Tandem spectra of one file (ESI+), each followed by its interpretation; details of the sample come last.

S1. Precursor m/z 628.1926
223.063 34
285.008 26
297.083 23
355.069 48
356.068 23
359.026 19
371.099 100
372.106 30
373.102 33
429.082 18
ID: Likely siloxane background ion. (p = 0.95). It comes off at 346 s.

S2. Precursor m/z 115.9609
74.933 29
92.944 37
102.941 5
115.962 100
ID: Likely inorganic or metal-containing ion. (p = 0.80). It comes off at 349 s.

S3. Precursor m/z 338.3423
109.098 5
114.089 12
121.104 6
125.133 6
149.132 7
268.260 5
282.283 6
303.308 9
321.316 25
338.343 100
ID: Likely formula C22H43NO ([M+H]+, ion C22H44NO+). It comes off at 356 s.

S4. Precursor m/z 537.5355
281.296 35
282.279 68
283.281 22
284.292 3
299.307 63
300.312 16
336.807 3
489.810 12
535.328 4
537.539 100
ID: Tentatively N-[2-(hexadecanoylamino)ethyl]hexadecanamide, CCCCCCCCCCCCCCCC(=O)NCCNC(=O)CCCCCCCCCCCCCCC or a related isomer (C34H68N2O2, [M+H]+). Class: Fatty Acyls. (p = 0.64). It comes off at 359 s.
Ranked candidates for C34H68N2O2 [M+H]+: N-[2-(hexadecanoylamino)ethyl]hexadecanamide, CCCCCCCCCCCCCCCC(=O)NCCNC(=O)CCCCCCCCCCCCCCC (64%); other (36%)
Peaks: 537.539 C34H69N2O2+ precursor; 299.307 C18H39N2O+; 284.292 C18H38NO+; 282.279 C18H36NO+; 281.296 C18H37N2+

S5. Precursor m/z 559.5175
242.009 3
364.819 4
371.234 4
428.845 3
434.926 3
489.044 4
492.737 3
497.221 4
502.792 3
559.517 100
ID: Ion formula probably C34H68N2NaO2+. Another ion of the same compound would help confirm this. It comes off at 361 s.

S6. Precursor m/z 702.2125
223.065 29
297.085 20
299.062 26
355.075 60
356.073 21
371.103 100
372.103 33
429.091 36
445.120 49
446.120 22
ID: Likely siloxane background ion. (p = 0.95). It comes off at 364 s.

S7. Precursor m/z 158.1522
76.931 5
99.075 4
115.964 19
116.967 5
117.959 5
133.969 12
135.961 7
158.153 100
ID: Ion formula probably C9H20NO+. This scan alone may not settle the call. It comes off at 370 s.

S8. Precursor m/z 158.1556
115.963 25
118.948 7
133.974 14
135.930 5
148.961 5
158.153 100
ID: Ion formula probably C9H20NO+. This scan alone may not settle the call. It comes off at 374 s.

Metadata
MS platform: maXis
This injection: run type: blank
Project: DrugMetabolism
